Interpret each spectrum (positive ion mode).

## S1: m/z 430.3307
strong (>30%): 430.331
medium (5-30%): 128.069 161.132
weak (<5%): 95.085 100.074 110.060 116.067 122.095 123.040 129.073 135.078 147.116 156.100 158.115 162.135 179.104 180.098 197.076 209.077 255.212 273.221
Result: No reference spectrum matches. No formula scored well. Small ions: 161.132 C12H17+, 147.116 C11H15+, 95.085 C7H11+. Retention time: 4.7 min.

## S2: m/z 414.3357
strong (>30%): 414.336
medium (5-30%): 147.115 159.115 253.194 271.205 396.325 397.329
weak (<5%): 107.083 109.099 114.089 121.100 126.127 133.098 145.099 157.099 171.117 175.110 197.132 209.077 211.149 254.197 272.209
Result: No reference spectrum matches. No formula scored well. Small ions: 159.115 C12H15+, 157.099 C12H13+, 147.115 C11H15+, 126.127 C8H16N+, 121.100 C9H13+, 109.099 C8H13+. Retention time: 5.6 min.

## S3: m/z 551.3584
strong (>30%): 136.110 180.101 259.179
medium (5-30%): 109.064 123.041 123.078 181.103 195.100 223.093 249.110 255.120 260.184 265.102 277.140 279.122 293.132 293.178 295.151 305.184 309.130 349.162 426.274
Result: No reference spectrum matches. No formula scored well. Small ions: 136.110 C9H14N+, 109.064 C7H9O+. Retention time: 6.4 min.

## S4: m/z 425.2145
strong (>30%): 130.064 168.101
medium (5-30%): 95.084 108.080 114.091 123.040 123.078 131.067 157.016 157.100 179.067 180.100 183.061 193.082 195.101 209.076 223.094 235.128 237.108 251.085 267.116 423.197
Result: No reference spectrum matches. No formula scored well. Small ions: 157.100 C12H13+, 130.064 C9H8N+, 114.091 C6H12NO+, 108.080 C7H10N+, 95.084 C7H11+. Possible markers: 130.064 (indole methylene). Retention time: 5.6 min.

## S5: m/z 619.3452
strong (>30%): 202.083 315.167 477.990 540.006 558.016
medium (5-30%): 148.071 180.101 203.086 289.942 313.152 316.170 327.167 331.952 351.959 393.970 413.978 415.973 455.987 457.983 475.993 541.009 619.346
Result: Tentative composition C33H48N4NaO6+. This ion alone may not settle the call. Some main peaks are unassigned, so the spectrum may be mixed. Retention time: 5.9 min.

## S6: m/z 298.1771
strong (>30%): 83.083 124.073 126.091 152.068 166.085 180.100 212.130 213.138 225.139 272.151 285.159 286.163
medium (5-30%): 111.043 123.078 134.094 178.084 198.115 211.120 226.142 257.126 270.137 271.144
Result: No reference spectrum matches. No formula scored well. Small ions: 126.091 C7H12NO+. Retention time: 4.7 min.

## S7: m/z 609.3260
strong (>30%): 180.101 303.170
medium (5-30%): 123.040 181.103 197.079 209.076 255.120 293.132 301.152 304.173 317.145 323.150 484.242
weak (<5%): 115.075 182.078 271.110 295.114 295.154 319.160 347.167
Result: C33H45N4O7+; most likely C33H44N4O7 as [M+H]+. No structure assigned. Retention time: 4.9 min.

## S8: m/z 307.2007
strong (>30%): 122.095 [C8H12N+] 182.116 [C10H16NO2+]
medium (5-30%): 83.084 [C6H11+] 123.099 126.090 [C7H12NO+] 164.106 [C10H14NO+] 183.119 247.179 [C15H23N2O+ (loss of C2H4O2)]
weak (<5%): 136.110 [C9H14N+] 180.102
Result: Tentative composition C17H27N2O3+. Estimated probability 0.51. Retention time: 4.9 min.

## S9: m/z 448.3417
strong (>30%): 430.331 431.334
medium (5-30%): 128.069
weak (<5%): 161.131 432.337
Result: Ion formula C27H46NO4+; adduct and structure open. Retention time: 4.8 min.

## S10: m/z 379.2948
strong (>30%): 147.078 [C10H11O+] 163.074 [C10H11O2+] 175.074 [C11H11O2+] 245.187 [C17H25O+] 273.185 344.258 361.284
medium (5-30%): 72.080 [C4H10N+] 123.114 143.085 151.074 [C9H11O2+] 161.094 [C11H13O+] 171.115 [C13H15+] 175.110 [C12H15O+] 185.094 [C13H13O+] 189.127 [C13H17O+] 203.106 [C13H15O2+] 227.177 255.174 290.208 [C18H28NO2+ (loss of C4H11NO)] 345.262 362.285
Result: Tentative composition C22H39N2O3+. Estimated probability 0.54. Retention time: 5.4 min.

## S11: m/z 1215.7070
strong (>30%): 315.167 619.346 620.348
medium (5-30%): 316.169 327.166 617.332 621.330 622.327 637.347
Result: Tentative composition C66H96N8NaO12+. Some main peaks are unassigned, so the spectrum may be mixed. Retention time: 5.9 min.

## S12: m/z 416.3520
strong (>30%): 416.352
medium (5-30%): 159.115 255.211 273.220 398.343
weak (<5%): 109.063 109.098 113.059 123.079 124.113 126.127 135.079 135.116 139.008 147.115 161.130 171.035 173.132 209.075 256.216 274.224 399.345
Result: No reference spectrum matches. No formula scored well. Small ions: 173.132 C13H17+, 161.130 C12H17+, 159.115 C12H15+, 147.115 C11H15+, 135.116 C10H15+, 126.127 C8H16N+, 113.059 C6H9O2+. Retention time: 5.8 min.

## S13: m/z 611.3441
strong (>30%): 150.090 [C9H12NO+] 168.101 [C9H14NO2+] 275.174 [C16H23N2O2+] 293.185 [C16H25N2O3+]
medium (5-30%): 166.083 169.102 180.101 [C10H14NO2+] 233.165 276.178 294.189
weak (<5%): 309.132
Result: Tentative composition C33H47N4O7+. Estimated probability 0.85. Retention time: 5.3 min.

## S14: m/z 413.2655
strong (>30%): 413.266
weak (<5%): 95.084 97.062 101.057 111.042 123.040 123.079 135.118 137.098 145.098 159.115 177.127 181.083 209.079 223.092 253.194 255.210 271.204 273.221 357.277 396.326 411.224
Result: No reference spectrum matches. No formula scored well. Small ions: 159.115 C12H15+, 95.084 C7H11+. Retention time: 6.1 min.

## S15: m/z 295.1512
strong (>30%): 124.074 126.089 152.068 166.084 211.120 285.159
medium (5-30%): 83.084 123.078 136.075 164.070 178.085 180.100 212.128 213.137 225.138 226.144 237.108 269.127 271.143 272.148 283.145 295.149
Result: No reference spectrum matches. No formula scored well. Small ions: 136.075 C8H10NO+, 83.084 C6H11+. Possible markers: 136.075 (tyrosine immonium). Retention time: 4.7 min.

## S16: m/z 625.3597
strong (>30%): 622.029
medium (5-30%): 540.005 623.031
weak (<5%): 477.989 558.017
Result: Ion formula C34H49N4O7+; adduct and structure open. This scan alone may not settle the call. Some main peaks are unassigned, so the spectrum may be mixed. Retention time: 4.6 min.

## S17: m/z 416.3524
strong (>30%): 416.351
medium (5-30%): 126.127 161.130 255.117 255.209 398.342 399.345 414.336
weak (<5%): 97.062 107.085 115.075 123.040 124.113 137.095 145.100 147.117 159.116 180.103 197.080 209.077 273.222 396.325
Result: Ion formula C27H46NO2+; adduct and structure open. This scan alone may not settle the call. Retention time: 5.2 min.

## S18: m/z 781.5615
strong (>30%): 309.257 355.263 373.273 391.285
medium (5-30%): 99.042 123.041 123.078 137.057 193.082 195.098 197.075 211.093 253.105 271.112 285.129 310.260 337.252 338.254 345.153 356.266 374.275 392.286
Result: Ion formula C48H77O8+; adduct and structure open. This scan alone may not settle the call. Retention time: 6.2 min.

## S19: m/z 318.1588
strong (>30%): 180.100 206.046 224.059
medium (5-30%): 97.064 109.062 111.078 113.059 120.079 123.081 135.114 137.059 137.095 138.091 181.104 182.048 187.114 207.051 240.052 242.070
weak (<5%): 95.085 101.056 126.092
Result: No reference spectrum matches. No formula scored well. Small ions: 138.091 C8H12NO+, 137.095 C9H13O+, 120.079 C8H10N+. Retention time: 5.9 min.

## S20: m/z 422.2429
strong (>30%): 130.064 [C9H8N+] 168.101 [C9H14NO2+]
medium (5-30%): 108.080 [C7H10N+] 131.067 180.101 [C10H14NO2+] 295.146 [C23H19+]
weak (<5%): 169.104 293.184 [C16H25N2O3+]
Result: C25H32N3O3+; most likely C25H31N3O3 as [M+H]+. No structure assigned. Estimated probability 0.89. Retention time: 5.6 min.

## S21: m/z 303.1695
strong (>30%): 243.147 [C15H19N2O+ (loss of C2H4O2)]
medium (5-30%): 120.078 124.074 [C7H10NO+] 148.075 [C9H10NO+] 166.083 180.101 [C10H14NO2+] 202.121 [C13H16NO+] 213.106 214.107 215.116 [C13H15N2O+ (loss of C4H8O2)] 215.154 226.121 [C15H16NO+ (loss of C2H7NO2)] 227.118 228.124 [C14H16N2O+•] 229.132 [C14H17N2O+ (loss of C3H6O2)] 230.139 [C14H18N2O+•] 244.152 303.167 [C17H23N2O3+ precursor]
weak (<5%): 198.127 [C14H16N+]
Result: [M+H]+ of C17H22N2O3; a weak lead is CCC1=C(C)C(=O)NC1=Cc1[nH]c(C)c(CCC(=O)O)c1C or something close to it. Likely class: Tetrapyrroles and derivatives. Estimated probability 0.51. Retention time: 5.3 min.
Possible structures for C17H22N2O3 [M+H]+ (probability): CCC1=C(C)C(=O)NC1=Cc1[nH]c(C)c(CCC(=O)O)c1C (20%); CCC1=C(CC)C(=Cc2[nH]cc(CCC(=O)O)c2C)NC1=O (4%); CCC1=C(C)C(=O)NC1=Cc1cc(C)c(CCCC(=O)O)[nH]1 (3%); not listed (73%)

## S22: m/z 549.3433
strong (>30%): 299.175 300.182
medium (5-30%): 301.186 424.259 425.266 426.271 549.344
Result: Ion formula C32H45N4O4+; adduct and structure open. This scan alone may not settle the call. Retention time: 5.1 min.

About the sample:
Study organism: Homo sapiens
Instrument: maXis
Study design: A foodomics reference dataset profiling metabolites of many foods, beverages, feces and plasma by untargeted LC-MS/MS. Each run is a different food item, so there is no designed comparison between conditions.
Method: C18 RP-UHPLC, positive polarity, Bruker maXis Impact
Extract: ethanol
Study: CIAO C18-LC-MS/MS Positive Polarity
Keywords: fecal, plasma, food
